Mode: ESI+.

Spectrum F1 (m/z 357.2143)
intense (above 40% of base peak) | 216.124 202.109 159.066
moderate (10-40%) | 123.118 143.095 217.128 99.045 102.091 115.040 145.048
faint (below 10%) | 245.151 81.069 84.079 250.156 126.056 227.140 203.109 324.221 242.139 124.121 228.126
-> Probably not a sample metabolite as such: magnesium adduct ion, MgC17H34N2O2Cl+. Observed at 206 s.

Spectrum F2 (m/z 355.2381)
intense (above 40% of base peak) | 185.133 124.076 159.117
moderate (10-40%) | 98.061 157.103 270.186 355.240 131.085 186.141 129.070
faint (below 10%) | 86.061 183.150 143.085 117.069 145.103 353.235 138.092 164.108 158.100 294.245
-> Tentative composition C22H31N2O2+. Observed at 304 s.
Assigned peaks: 86.061: C4H8NO+; 98.061: C5H8NO+; 117.069: C9H9+; 124.076: C7H10NO+; 129.070: C10H9+; 131.085: C10H11+; 138.092: C8H12NO+; 143.085: C11H11+; 159.117: C12H15+; 164.108: C10H14NO+; 183.150: C10H19N2O+; 185.133: C14H17+; 186.141: C14H18+•; 270.186: C18H24NO+ (C4H7NO lost)

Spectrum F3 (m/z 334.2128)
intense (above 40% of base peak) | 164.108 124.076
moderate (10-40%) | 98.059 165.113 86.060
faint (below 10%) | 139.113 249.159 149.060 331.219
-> C18H28N3O3+; most likely C18H27N3O3 as [M+H]+. No structure assigned. Observed at 180 s.
Chance of each structure for C18H27N3O3 [M+H]+: 7% O=C1CCCN1C=CCC(CCN1CCCC1=O)N1CCCC1=O (in silico); 3% O=C1CCCN1C1CC(N2CCCC2=O)CC(N2CCCC2=O)C1 (in silico); 90% none of these
Assigned peaks: 86.060: C4H8NO+; 98.059: C5H8NO+; 124.076: C7H10NO+; 139.113: C9H15O+; 149.060: C9H9O2+; 164.108: C10H14NO+; 249.159: C14H21N2O2+ (C4H7NO lost)

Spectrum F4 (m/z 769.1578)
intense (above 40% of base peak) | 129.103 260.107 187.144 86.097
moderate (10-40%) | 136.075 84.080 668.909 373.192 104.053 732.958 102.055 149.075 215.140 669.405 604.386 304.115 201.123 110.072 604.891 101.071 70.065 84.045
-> By mass alone: 129.103 C6H13N2O+, 102.055 C4H8NO2+, 101.071 C4H9N2O+, 86.097 C5H12N+, 84.080 C5H10N+, 84.045 C4H6NO+, 70.065 C4H8N+. Observed at 237 s.

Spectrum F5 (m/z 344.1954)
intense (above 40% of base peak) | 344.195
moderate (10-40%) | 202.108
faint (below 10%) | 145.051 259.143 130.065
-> Tentative composition C17H27N3NaO3+. Another ion of the same compound would help confirm this. Observed at 171 s.
Assigned peaks: 130.065: C9H8N+; 145.051: C7H8NNaO+•; 202.108: C10H15N2NaO+•; 259.143: C13H20N2NaO2+ (C4H7NO lost); 344.195: C17H27N3NaO3+ (precursor)

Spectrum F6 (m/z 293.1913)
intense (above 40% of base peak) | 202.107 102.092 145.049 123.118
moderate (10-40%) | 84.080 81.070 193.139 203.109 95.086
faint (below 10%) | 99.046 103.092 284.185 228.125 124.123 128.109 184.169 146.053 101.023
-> By mass alone: 102.092 C5H12NO+, 95.086 C7H11+, 81.070 C6H9+. Observed at 158 s.

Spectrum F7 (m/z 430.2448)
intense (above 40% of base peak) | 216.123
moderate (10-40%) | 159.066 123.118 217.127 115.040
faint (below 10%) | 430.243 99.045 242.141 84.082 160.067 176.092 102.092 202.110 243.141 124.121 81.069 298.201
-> [M+H]+ of C21H35NO8, probably COC(=O)CCC(=O)OCCN1C(C)(C)CC(OC(=O)CCC(=O)OC)CC1(C)C. Observed at 202 s.
Chance of each structure for C21H35NO8 [M+H]+: 78% COC(=O)CCC(=O)OCCN1C(C)(C)CC(OC(=O)CCC(=O)OC)CC1(C)C; 22% none of these
Assigned peaks: 115.040: C5H7O3+; 123.118: C9H15+; 159.066: C7H11O4+; 216.123: C10H18NO4+; 430.243: C21H36NO8+ (precursor)

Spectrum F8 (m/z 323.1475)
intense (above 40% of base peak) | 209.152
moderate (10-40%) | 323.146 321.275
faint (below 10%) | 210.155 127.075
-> The ion is C15H24NaO6+. This scan alone may not settle the call. Observed at 324 s.
Assigned peaks: 127.075: C7H11O2+; 209.152: C11H22NaO2+; 323.146: C15H24NaO6+ (precursor)

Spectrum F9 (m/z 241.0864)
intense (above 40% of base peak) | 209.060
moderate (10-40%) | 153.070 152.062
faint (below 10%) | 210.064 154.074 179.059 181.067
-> [M+H]+ of C15H12O3, probably Methyl 2-benzoylbenzoate, COC(=O)c1ccccc1C(=O)c1ccccc1. Class: Benzene and substituted derivatives. Observed at 318 s.
Chance of each structure for C15H12O3 [M+H]+: 78% Methyl 2-benzoylbenzoate, COC(=O)c1ccccc1C(=O)c1ccccc1; 22% none of these
Assigned peaks: 152.062: C12H8+•; 153.070: C12H9+ (C3H4O3 lost); 209.060: C14H9O2+ (CH4O lost)

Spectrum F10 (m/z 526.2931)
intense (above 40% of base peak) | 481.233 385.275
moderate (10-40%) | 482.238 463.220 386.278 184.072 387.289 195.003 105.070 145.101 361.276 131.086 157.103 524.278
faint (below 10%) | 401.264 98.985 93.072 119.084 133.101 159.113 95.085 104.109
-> The ion is C27H45NO7P+. This scan alone may not settle the call. Observed at 373 s.

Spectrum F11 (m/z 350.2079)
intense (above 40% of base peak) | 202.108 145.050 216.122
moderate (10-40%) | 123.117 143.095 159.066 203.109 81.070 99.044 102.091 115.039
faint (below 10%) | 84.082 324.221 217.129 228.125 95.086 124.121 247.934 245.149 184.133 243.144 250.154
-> C18H28N3O4+; most likely C18H27N3O4 as [M+H]+. No structure assigned. This scan alone may not settle the call. Observed at 189 s.
Chance of each structure for C18H27N3O4 [M+H]+: 6% Leu-Ala-Phe, CC(C)CC(N)C(=O)NC(C)C(=O)NC(Cc1ccccc1)C(=O)O; 6% Phe-Ala-Ile, CCC(C)C(NC(=O)C(C)NC(=O)C(N)Cc1ccccc1)C(=O)O; 4% Phe-Ile-Ala, CCC(C)C(NC(=O)C(N)Cc1ccccc1)C(=O)NC(C)C(=O)O; 4% Ala-Phe-Leu, CC(C)CC(NC(=O)C(Cc1ccccc1)NC(=O)C(C)N)C(=O)O; 4% Phe-Leu-Ala, CC(C)CC(NC(=O)C(N)Cc1ccccc1)C(=O)NC(C)C(=O)O; 76% none of these
Assigned peaks: 81.070: C6H9+; 84.082: C5H10N+; 95.086: C7H11+; 99.044: C5H7O2+; 102.091: C5H12NO+; 115.039: C5H7O3+; 123.117: C9H15+; 145.050: C6H9O4+; 159.066: C7H11O4+; 184.133: C10H18NO2+; 202.108: C9H16NO4+; 245.149: C11H21N2O4+; 250.154: C13H20N3O2+

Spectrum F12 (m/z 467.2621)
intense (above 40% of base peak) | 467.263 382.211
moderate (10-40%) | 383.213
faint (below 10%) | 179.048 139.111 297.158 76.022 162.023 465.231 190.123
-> Tentative composition C24H36N4NaO4+. Observed at 196 s.
Chance of each structure for C24H36N4O4 [M+Na]+: 7% CCCNC(=O)N(C)CC1Oc2ncc(C3=CCCC3)cc2C(=O)N(C(C)CO)CC1C; 4% CC(C)NC(=O)N1CCC(CC(=O)O)C(CCN2CC3CC(C2)c2cccc(=O)n2C3)C1; 89% none of these
Assigned peaks: 139.111: C9H15O+; 179.048: C11H8NaO+; 382.211: C20H29N3NaO3+ (C4H7NO lost); 467.263: C24H36N4NaO4+ (precursor)

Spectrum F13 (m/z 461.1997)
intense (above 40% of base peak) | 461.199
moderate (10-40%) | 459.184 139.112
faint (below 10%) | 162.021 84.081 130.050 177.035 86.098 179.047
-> By mass alone: 139.112 C9H15O+, 130.050 C5H8NO3+, 84.081 C5H10N+. Observed at 189 s.

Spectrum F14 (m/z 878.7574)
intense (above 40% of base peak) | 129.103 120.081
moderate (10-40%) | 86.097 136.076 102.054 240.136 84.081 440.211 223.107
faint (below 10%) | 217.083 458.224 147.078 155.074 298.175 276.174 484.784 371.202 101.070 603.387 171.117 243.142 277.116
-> By mass alone: 171.117 C13H15+, 129.103 C6H13N2O+, 120.081 C8H10N+, 101.070 C4H9N2O+, 86.097 C5H12N+, 84.081 C5H10N+. Observed at 293 s.

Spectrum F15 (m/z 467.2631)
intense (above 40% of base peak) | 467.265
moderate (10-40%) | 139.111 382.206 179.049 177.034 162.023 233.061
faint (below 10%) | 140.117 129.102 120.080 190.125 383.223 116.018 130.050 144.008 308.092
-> C24H36N4NaO4+; most likely C24H36N4O4 as [M+Na]+. No structure assigned. This scan alone may not settle the call. Observed at 188 s.
Chance of each structure for C24H36N4O4 [M+Na]+: 10% CC(C)NC(=O)N1CCC(CC(=O)O)C(CCN2CC3CC(C2)c2cccc(=O)n2C3)C1; 4% CCCNC(=O)N(C)CC1Oc2ncc(C3=CCCC3)cc2C(=O)N(C(C)CO)CC1C; 86% none of these
Assigned peaks: 129.102: C6H13N2O+; 130.050: C5H8NO3+; 139.111: C9H15O+; 179.049: C13H7O+; 233.061: C16H9O2+; 467.265: C24H36N4NaO4+ (precursor)

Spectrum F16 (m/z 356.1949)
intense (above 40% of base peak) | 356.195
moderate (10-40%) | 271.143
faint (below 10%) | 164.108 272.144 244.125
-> C18H27N3NaO3+; most likely C18H27N3O3 as [M+Na]+. No structure assigned. Another ion of the same compound would help confirm this. Observed at 180 s.
Assigned peaks: 164.108: C10H14NO+; 271.143: C14H20N2NaO2+ (C4H7NO lost); 356.195: C18H27N3NaO3+ (precursor)

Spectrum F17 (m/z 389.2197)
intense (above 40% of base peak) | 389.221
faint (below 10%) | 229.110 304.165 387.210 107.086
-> Tentative composition C23H30N2NaO2+. This scan alone may not settle the call. Observed at 323 s.
Assigned peaks: 107.086: C8H11+; 229.110: C14H15NO2+•; 389.221: C23H30N2NaO2+ (precursor)

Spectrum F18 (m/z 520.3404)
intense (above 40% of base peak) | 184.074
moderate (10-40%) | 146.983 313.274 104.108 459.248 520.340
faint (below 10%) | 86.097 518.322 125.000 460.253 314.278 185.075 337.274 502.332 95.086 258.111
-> Tentatively the lipid LPC 18:2 (C26H50NO7P, [M+H]+). Observed at 377 s.
Assigned peaks: 86.097: C5H12N+; 104.108: C5H14NO+; 125.000: C2H6O4P+; 184.074: C5H15NO4P+; 313.274: C19H37O3+; 337.274: C21H37O3+; 520.340: C26H51NO7P+ (precursor)

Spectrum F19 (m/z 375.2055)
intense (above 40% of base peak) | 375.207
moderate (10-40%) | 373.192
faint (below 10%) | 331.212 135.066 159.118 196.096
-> Tentative composition C24H27N2O2+. This scan alone may not settle the call. Observed at 282 s.

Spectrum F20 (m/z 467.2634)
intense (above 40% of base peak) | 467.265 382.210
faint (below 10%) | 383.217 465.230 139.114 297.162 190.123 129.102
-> Tentative composition C24H36N4NaO4+. Observed at 198 s.
Chance of each structure for C24H36N4O4 [M+Na]+: 11% CCCNC(=O)N(C)CC1Oc2ncc(C3=CCCC3)cc2C(=O)N(C(C)CO)CC1C; 6% CC(C)NC(=O)N(C)CC1Oc2ccc(NC(=O)C3CC3)cc2C(=O)N(C(C)C)CC1C (in silico); 4% CC(C)NC(=O)N1CCC(CC(=O)O)C(CCN2CC3CC(C2)c2cccc(=O)n2C3)C1; 79% none of these
Assigned peaks: 129.102: C6H13N2O+; 190.123: C12H16NO+; 382.210: C20H29N3NaO3+ (C4H7NO lost); 383.217: C20H30N3NaO3+•; 467.265: C24H36N4NaO4+ (precursor)

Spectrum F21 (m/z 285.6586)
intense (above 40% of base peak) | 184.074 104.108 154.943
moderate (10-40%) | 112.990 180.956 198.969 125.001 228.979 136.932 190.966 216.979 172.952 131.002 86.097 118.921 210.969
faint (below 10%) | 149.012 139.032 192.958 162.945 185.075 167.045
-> Likely inorganic or metal-containing ion. This scan alone may not settle the call. Observed at 384 s.

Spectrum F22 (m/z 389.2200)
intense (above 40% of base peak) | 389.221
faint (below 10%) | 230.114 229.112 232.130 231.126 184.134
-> Tentative composition C23H30N2NaO2+. This scan alone may not settle the call. Observed at 321 s.
Assigned peaks: 184.134: C10H18NO2+; 231.126: C14H17NO2+•; 232.130: C12H19NNaO2+; 389.221: C23H30N2NaO2+ (precursor)

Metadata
Source: Mus musculus
MS platform: impact
Preparation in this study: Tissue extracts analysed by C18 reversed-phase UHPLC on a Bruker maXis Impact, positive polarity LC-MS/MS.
Treatment: Candida colonization
Material: uterus
Method: C18 RP-UHPLC positive maXis Impact
